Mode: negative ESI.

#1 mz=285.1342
59.0139 (100) <C2H3O2->
267.1954 (33)
276.0537 (23)
-> Best ion formula, uncertain: C14H21O6-. The spectrum may be mixed. tR 16.3 min. CE 30.

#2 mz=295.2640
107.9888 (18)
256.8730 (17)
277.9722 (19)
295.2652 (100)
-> Best ion formula, uncertain: C19H35O2-. Possibly formed in the source. The spectrum may be mixed. tR 16.3 min. CE 30.

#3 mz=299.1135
59.0139 (100) <C2H3O2->
87.0091 (93) <C3H3O3->
132.8315 (49)
188.8413 (47)
299.1125 (77) <precursor>
-> Best ion formula, uncertain: C14H19O7-. The spectrum may be mixed. tR 16.3 min. CE 30.

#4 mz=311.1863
192.1130 (33)
198.2501 (32)
223.2070 (100) <C15H27O- loss of C2O4>
-> Best ion formula, uncertain: C17H27O5-. The spectrum may be mixed. tR 16.3 min. CE 30.

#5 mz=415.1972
59.0139 (100) <C2H3O2->
77.8729 (16)
87.0087 (26) <C3H3O3->
143.0708 (16) <C7H11O3->
406.8490 (18)
-> Composition C20H31O9-; not identified further. This scan alone may not settle the call. The spectrum may be mixed. tR 16.3 min. CE 30.

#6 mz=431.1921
57.0346 (23) <C3H5O->
59.0139 (100) <C2H3O2->
65.9629 (17)
87.0085 (35) <C3H3O3->
179.1864 (17)
327.2156 (19)
386.8608 (18)
-> Best ion formula, uncertain: C20H31O10-. The spectrum may be mixed. tR 16.4 min. CE 30.

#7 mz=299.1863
57.0348 (30) <C3H5O->
59.0139 (100) <C2H3O2->
87.0087 (63) <C3H3O3->
113.0612 (39) <C6H9O2- loss of C10H18O3>
124.9391 (27)
139.0769 (30) <C8H11O2- loss of C8H16O3>
171.1143 (30)
299.1873 (50) <precursor>
-> Best ion formula, uncertain: C16H27O5-. The spectrum may be mixed. tR 16.3 min. CE 30.

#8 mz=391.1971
57.0347 (27) <C3H5O->
59.0139 (100) <C2H3O2->
85.1163 (31)
87.0088 (31) <C3H3O3->
252.8784 (26)
270.2397 (25)
297.0540 (26)
314.1571 (24)
-> Composition C18H31O9-; not identified further. This scan alone may not settle the call. tR 16.3 min. CE 30.

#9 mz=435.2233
57.0348 (62) <C3H5O->
59.0138 (100) <C2H3O2->
76.9776 (34)
87.8696 (33)
216.0303 (38)
346.0943 (33)
-> Composition C20H35O10-; not identified further. This scan alone may not settle the call. tR 16.3 min. CE 30.

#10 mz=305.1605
59.0140 (100) <C2H3O2->
59.0172 (17)
95.0792 (18)
113.0607 (39) <C6H9O2- loss of C8H16O5>
141.0166 (22)
223.8724 (19)
240.1834 (18)
-> Best ion formula, uncertain: C14H25O7-. This scan alone may not settle the call. tR 16.3 min. CE 30.

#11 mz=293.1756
99.9960 (22)
192.1167 (25)
193.1602 (100) <C13H21O- loss of C4H4O3>
249.1844 (44)
293.1768 (59) <precursor>
-> Likely formula C17H26O4 ([M-H]-, ion C17H25O4-). This scan alone may not settle the call. tR 16.3 min. CE 30.

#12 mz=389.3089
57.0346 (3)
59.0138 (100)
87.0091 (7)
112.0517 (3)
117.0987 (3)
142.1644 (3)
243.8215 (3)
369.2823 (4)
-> Candidate ion formulas, none certain: C22H45O3S- 0.72. The first would be C22H46O3S as [M-H]-. Under C22H45O3S-: peaks explained: 87.0091 C3H3O3-, 59.0138 C2H3O2-. tR 16.3 min. CE 30.

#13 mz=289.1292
57.0346 (6) <C3H5O->
59.0138 (100) <C2H3O2->
60.0174 (9)
88.9189 (5)
99.0455 (7) <C5H7O2- loss of C8H14O5>
113.0614 (6) <C6H9O2- loss of C7H12O5>
204.9755 (6)
228.9765 (9)
289.1288 (11) <precursor>
-> Best ion formula, uncertain: C13H21O7-. This scan alone may not settle the call. The spectrum may be mixed. tR 16.3 min. CE 30.

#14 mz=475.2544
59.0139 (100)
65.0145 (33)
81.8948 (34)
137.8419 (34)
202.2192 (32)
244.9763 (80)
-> Best ion formula, uncertain: C23H39O10-. This scan alone may not settle the call. Some main peaks are unassigned, so the spectrum may be mixed. tR 16.4 min. CE 30.

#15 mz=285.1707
59.0139 (100) <C2H3O2->
87.0086 (24) <C3H3O3- loss of C12H22O2>
228.2436 (25)
267.1949 (32)
285.1711 (53) <precursor>
-> Best ion formula, uncertain: C15H25O5-. The spectrum may be mixed. tR 16.4 min. CE 30.

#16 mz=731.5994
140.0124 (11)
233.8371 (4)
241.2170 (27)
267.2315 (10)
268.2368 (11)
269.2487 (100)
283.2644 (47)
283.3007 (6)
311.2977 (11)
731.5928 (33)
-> Tentatively the lipid PE-Cer 39:1;O2 (C41H83N2O6P, [M-H]-). The selected precursor is its M+2 isotope peak. tR 16.3 min. CE 30.

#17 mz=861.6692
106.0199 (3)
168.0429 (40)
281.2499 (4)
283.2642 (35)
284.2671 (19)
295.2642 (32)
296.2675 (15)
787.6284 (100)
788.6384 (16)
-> Composition C47H94N2O9P-; not identified further. tR 16.3 min. CE 30.

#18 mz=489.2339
59.0138 (100) <C2H3O2->
87.0091 (63) <C3H3O3->
97.0662 (48) <C6H9O->
258.3160 (53)
-> Best ion formula, uncertain: C23H37O11-. This scan alone may not settle the call. The spectrum may be mixed. tR 16.3 min. CE 30.

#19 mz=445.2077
59.0137 (100) <C2H3O2->
87.0091 (25) <C3H3O3->
119.0267 (17)
338.7681 (19)
-> Best ion formula, uncertain: C21H33O10-. This scan alone may not settle the call. The spectrum may be mixed. tR 16.3 min. CE 30.

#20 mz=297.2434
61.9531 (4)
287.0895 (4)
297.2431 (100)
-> Best ion formula, uncertain: C18H33O3-. This scan alone may not settle the call. tR 16.4 min. CE 30.

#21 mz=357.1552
50.9058 (32)
50.9323 (33)
59.0138 (100) <C2H3O2->
87.0086 (73) <C3H3O3->
293.3620 (35)
-> Best ion formula, uncertain: C17H25O8-. The spectrum may be mixed. tR 16.4 min. CE 30.

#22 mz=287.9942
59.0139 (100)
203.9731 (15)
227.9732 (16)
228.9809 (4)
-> Candidate ion formulas, none certain: C8H8N3O5P2- 0.64; C6H11NO8PS- 0.14. The first would be C8H9N3O5P2 as [M-H]-. Under C8H8N3O5P2-: fragments: 227.9732 C6H4N3O3P2-, 203.9731 C4H4N3O3P2-, 59.0139 C2H3O2-. Neutral losses: C2H4O2 to 227.9732. tR 16.3 min. CE 30.

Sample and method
Mass spectrometer: Thermo Orbitrap ID-X Tribrid
Sample: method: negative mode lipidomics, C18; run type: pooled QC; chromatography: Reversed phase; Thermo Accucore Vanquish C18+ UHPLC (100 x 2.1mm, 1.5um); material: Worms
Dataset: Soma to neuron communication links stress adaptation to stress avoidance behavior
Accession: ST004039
